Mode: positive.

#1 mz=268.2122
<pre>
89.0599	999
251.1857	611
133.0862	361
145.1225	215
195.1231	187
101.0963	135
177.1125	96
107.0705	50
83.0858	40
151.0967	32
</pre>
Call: No confident formula. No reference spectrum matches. It comes off at 5.6 min.

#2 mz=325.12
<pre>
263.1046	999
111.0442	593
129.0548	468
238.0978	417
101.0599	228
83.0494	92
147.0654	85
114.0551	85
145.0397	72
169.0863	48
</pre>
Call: Low-mass fragments fit 147.0654 C6H11O4+, 129.0548 C6H9O3+, 114.0551 C5H8NO2+, 111.0442 C6H7O2+, 101.0599 C5H9O2+, 83.0494 C5H7O+. No confident formula. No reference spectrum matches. It comes off at 5.7 min.

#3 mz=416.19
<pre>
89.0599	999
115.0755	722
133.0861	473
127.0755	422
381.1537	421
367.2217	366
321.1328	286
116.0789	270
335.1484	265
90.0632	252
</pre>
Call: Low-mass fragments fit 133.0861 C6H13O3+, 127.0755 C7H11O2+, 115.0755 C6H11O2+, 89.0599 C4H9O2+. No confident formula. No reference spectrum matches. It comes off at 5.7 min.

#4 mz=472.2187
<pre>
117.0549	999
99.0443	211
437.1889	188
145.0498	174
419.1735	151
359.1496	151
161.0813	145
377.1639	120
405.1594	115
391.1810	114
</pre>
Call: Low-mass fragments fit 161.0813 C7H13O4+, 145.0498 C6H9O4+, 117.0549 C5H9O3+, 99.0443 C5H7O2+. No confident formula. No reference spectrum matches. It comes off at 5.7 min.

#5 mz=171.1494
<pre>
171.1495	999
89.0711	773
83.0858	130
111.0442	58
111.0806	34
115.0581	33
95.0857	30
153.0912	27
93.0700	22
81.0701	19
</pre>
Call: Low-mass fragments fit 89.0711 C3H9N2O+, 83.0858 C6H11+. No confident formula. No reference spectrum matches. It comes off at 5.7 min.

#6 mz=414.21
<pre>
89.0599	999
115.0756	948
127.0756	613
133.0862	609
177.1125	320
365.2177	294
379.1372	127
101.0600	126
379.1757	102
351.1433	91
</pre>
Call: Low-mass fragments fit 133.0862 C6H13O3+, 127.0756 C7H11O2+, 115.0756 C6H11O2+, 101.0600 C5H9O2+, 89.0599 C4H9O2+. No confident formula. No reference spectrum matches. It comes off at 5.7 min.

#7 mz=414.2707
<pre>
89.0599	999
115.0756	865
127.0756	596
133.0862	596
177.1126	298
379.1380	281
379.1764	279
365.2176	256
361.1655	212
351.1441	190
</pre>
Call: Low-mass fragments fit 133.0862 C6H13O3+, 127.0756 C7H11O2+, 115.0756 C6H11O2+, 89.0599 C4H9O2+. No confident formula. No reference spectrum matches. It comes off at 5.7 min.

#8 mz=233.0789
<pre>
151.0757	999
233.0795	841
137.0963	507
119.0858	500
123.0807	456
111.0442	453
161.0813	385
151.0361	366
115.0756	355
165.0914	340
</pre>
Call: Low-mass fragments fit 165.0914 C10H13O2+, 161.0813 C7H13O4+, 151.0757 C9H11O2+, 137.0963 C9H13O+, 123.0807 C8H11O+, 119.0858 C9H11+, 115.0756 C6H11O2+, 111.0442 C6H7O2+. No confident formula. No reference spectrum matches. It comes off at 5.7 min.

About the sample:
Source given for the study: environmental samples
MS platform: Q Exactive
Study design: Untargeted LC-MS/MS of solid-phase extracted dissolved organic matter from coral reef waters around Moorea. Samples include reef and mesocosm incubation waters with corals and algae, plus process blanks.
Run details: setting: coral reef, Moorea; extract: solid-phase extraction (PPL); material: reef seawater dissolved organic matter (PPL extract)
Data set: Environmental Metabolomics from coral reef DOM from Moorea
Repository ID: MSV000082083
